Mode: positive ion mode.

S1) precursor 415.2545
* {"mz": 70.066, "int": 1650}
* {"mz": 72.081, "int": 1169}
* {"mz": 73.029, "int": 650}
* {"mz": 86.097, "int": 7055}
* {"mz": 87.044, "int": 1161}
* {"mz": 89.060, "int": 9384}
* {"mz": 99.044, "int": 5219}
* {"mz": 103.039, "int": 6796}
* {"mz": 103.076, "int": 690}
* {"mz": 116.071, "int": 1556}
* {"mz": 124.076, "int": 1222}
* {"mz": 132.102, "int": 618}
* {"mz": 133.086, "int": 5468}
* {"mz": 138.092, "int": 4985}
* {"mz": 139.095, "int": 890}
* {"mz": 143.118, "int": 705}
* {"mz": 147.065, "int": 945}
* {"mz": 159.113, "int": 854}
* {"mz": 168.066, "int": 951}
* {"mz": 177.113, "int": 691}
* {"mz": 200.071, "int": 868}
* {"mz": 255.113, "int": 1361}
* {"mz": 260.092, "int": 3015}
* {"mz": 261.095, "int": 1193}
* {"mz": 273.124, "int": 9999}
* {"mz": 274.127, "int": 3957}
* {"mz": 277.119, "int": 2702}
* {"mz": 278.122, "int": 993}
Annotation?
By mass alone: 168.066 C8H10NO3+, 159.113 C7H15N2O2+, 147.065 C6H11O4+, 143.118 C7H15N2O+, 138.092 C8H12NO+, 133.086 C6H13O3+, 132.102 C6H14NO2+, 124.076 C7H10NO+, 116.071 C5H10NO2+, 103.076 C5H11O2+, 103.039 C4H7O3+, 99.044 C5H7O2+, 89.060 C4H9O2+, 87.044 C4H7O2+, 86.097 C5H12N+, 73.029 C3H5O2+, 72.081 C4H10N+, 70.066 C4H8N+. Often a marker: 133.086 (polyethylene glycol unit), 89.060 (polyethylene glycol unit), 86.097 (leucine or isoleucine immonium); isomers are possible. Formula: undetermined. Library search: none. Retention time: 2.5 min.

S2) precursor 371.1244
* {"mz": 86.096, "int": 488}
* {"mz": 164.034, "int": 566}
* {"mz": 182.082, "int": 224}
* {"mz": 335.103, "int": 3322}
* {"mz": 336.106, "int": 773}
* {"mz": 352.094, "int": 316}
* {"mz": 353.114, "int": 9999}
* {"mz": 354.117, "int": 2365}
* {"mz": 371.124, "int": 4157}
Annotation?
Losses from the precursor: H2O to 353.114, 2 H2O to 335.103. Formula: undetermined. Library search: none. Retention time: 2.7 min.

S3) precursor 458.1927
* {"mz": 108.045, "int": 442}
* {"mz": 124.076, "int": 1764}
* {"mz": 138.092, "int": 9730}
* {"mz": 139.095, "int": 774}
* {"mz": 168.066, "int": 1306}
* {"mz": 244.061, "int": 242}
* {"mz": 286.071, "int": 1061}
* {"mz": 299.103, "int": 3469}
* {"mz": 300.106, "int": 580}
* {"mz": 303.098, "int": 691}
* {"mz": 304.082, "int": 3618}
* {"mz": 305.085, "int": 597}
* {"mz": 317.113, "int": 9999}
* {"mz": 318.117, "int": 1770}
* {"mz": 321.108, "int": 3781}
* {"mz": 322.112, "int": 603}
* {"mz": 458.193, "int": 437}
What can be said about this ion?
Best ion formula, uncertain: C23H28N3O7+. Confidence 0.82. Retention time: 2.7 min.
Peak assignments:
  m/z 108.045 C6H6NO+
  m/z 124.076 C7H10NO+
  m/z 138.092 C8H12NO+
  m/z 168.066 C8H10NO3+
  m/z 286.071 C15H12NO5+
  m/z 299.103 C16H15N2O4+
  m/z 303.098 C15H15N2O5+
  m/z 304.082 C15H14NO6+
  m/z 317.113 C16H17N2O5+
  m/z 321.108 C15H17N2O6+
  m/z 458.193 C23H28N3O7+ (precursor)

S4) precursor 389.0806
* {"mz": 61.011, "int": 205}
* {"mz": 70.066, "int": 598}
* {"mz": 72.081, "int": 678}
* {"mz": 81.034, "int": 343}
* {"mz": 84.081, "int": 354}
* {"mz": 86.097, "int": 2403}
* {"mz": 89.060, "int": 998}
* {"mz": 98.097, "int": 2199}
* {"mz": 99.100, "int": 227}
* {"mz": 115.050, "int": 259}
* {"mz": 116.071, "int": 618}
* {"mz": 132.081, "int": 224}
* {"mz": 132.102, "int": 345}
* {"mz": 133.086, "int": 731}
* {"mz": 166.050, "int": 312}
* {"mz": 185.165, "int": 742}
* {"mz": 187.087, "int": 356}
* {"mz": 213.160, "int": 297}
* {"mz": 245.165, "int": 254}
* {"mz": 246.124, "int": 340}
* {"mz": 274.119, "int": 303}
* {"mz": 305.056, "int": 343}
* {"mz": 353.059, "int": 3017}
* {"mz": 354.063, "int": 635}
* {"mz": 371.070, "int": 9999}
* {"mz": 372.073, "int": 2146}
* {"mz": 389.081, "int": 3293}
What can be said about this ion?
Losses from the precursor: H2O to 371.070, 2 H2O to 353.059. Formula candidates: C18H17N2O6S+, score 0.69. If right, neutral C18H16N2O6S, [M+H]+. Under C18H17N2O6S+: fragments: 371.070 C18H15N2O5S+, 353.059 C18H13N2O4S+, 116.071 C5H10NO2+, 89.060 C4H9O2+, 72.081 C4H10N+, 70.066 C4H8N+. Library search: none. Retention time: 2.6 min.

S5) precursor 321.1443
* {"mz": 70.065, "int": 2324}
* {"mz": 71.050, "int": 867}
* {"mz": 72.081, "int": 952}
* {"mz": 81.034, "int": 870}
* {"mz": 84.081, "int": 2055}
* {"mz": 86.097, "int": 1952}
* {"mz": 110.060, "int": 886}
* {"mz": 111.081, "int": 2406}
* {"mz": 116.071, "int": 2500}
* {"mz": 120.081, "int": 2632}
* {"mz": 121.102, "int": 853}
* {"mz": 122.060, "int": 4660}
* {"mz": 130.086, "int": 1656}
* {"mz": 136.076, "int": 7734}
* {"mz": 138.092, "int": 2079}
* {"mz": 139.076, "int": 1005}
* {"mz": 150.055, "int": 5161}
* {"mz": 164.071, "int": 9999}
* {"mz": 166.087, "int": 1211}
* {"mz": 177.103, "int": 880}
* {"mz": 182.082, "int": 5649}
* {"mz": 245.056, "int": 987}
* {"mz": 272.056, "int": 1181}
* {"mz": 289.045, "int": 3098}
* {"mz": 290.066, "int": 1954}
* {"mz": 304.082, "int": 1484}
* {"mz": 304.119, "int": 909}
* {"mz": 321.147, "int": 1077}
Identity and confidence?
Ion C16H21N2O5+, likely [M+NH4]+ of C16H17NO5; structure open. A better scan would help confirm this. Confidence 0.73. Retention time: 2.6 min.
Peak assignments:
  m/z 70.065 C4H8N+
  m/z 71.050 C4H7O+
  m/z 72.081 C4H10N+
  m/z 81.034 C5H5O+
  m/z 84.081 C5H10N+
  m/z 86.097 C5H12N+
  m/z 110.060 C6H8NO+
  m/z 111.081 C7H11O+
  m/z 116.071 C5H10NO2+
  m/z 120.081 C8H10N+
  m/z 121.102 C9H13+
  m/z 122.060 C7H8NO+
  m/z 130.086 C6H12NO2+
  m/z 136.076 C8H10NO+
  m/z 138.092 C8H12NO+
  m/z 139.076 C8H11O2+
  m/z 150.055 C8H8NO2+
  m/z 164.071 C9H10NO2+
  m/z 166.087 C9H12NO2+
  m/z 177.103 C10H13N2O+
  m/z 182.082 C9H12NO3+
  m/z 304.119 C16H18NO5+ (loss of NH3)
  m/z 321.147 C16H21N2O5+ (precursor)

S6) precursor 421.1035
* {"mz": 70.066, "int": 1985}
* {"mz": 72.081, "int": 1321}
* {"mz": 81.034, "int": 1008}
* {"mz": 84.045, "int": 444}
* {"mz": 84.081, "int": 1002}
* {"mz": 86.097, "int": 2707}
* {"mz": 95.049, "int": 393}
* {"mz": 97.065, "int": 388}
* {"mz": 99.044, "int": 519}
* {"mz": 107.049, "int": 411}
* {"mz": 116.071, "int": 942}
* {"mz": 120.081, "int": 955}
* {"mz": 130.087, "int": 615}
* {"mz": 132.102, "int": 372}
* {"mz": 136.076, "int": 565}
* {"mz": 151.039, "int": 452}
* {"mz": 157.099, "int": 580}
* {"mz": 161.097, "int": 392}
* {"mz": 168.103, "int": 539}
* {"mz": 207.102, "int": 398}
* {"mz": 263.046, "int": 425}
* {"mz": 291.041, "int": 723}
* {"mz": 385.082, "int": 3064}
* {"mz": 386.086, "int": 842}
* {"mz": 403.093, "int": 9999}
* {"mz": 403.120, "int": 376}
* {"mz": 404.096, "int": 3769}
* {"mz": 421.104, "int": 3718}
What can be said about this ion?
[M+H]+ of C22H16N2O7; a weak lead is C.I. Disperse Blue 27, O=C1c2c(O)ccc(Nc3ccc(CCO)cc3)c2C(=O)c2c([N+](=O)[O-])ccc(O)c21 or something close to it. Confidence 0.69. Retention time: 2.6 min.
Peak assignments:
  m/z 70.066 C4H8N+
  m/z 81.034 C5H5O+
  m/z 84.045 C4H6NO+
  m/z 99.044 C5H7O2+
  m/z 107.049 C7H7O+
  m/z 120.081 C8H10N+
  m/z 136.076 C8H10NO+
  m/z 151.039 C8H7O3+
  m/z 385.082 C22H13N2O5+ (loss of 2 H2O)
  m/z 403.093 C22H15N2O6+ (loss of H2O)
  m/z 421.104 C22H17N2O7+ (precursor)
Structure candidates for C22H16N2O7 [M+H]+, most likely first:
  10% C.I. Disperse Blue 27, O=C1c2c(O)ccc(Nc3ccc(CCO)cc3)c2C(=O)c2c([N+](=O)[O-])ccc(O)c21
  90% other

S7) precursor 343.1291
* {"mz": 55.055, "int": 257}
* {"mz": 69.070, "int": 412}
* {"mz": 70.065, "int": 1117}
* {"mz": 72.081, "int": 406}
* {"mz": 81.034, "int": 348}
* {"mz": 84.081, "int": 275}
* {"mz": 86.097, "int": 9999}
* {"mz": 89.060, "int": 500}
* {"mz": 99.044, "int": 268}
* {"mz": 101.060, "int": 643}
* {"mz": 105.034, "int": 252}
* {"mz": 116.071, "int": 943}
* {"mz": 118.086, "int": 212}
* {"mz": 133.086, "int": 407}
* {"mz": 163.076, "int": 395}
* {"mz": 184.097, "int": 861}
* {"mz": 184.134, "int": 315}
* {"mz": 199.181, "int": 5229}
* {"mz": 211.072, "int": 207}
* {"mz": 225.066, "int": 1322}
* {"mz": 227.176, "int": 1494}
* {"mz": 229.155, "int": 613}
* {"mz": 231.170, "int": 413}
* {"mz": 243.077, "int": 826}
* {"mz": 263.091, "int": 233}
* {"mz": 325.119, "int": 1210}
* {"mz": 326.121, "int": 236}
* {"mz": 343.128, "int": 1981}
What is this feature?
Losses from the precursor: H2O to 325.119. By mass alone: 116.071 C5H10NO2+, 101.060 C5H9O2+, 86.097 C5H12N+, 70.065 C4H8N+. Often a marker: 86.097 (leucine or isoleucine immonium); isomers are possible. Formula: undetermined. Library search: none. Retention time: 2.5 min.

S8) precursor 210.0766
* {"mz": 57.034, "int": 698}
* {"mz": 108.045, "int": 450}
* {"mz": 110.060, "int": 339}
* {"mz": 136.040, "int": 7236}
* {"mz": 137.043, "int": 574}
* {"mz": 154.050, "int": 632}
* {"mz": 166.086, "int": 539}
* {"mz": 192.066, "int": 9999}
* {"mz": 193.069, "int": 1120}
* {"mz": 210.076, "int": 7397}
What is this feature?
Likely 2-hydroxy-5-(propanoylamino)benzoic acid, CCC(=O)Nc1ccc(O)c(C(=O)O)c1 (C10H11NO4, [M+H]+). Confidence 0.75. Retention time: 2.5 min.
Peak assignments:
  m/z 57.034 C3H5O+
  m/z 108.045 C6H6NO+
  m/z 136.040 C7H6NO2+ (loss of C3H6O2)
  m/z 154.050 C7H8NO3+ (piece *Nc1ccc(O)c(C(=O)O)c1)
  m/z 166.086 C9H12NO2+ (loss of CO2)
  m/z 192.066 C10H10NO3+ (loss of H2O)
  m/z 210.076 C10H12NO4+ (precursor)
Structure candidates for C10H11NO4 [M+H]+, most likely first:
  75% 2-hydroxy-5-(propanoylamino)benzoic acid, CCC(=O)Nc1ccc(O)c(C(=O)O)c1
  5% 5-amino-2-hydroxy-3-propanoylbenzoic acid, CCC(=O)c1cc(N)cc(C(=O)O)c1O
  20% other

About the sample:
Source: Homo sapiens
Acquired on: Q Exactive
Study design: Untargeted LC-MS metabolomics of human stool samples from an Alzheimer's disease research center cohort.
Material: stool
Data set: U19 Stanford ADRC Samples
Accession: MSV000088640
